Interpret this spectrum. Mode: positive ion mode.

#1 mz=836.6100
183.9997:100[C7H4O6+•] 184.9971:20 185.9860:5 478.2812:7 479.2637:5 525.4040:1 579.1464:6 580.2471:8 776.5100:3
-> Best ion formula, uncertain: C44H86NO13+. A better scan would help confirm this. (p = 0.69). tR 1211 s.

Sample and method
Instrument: LTQ Velos ETD
Sample: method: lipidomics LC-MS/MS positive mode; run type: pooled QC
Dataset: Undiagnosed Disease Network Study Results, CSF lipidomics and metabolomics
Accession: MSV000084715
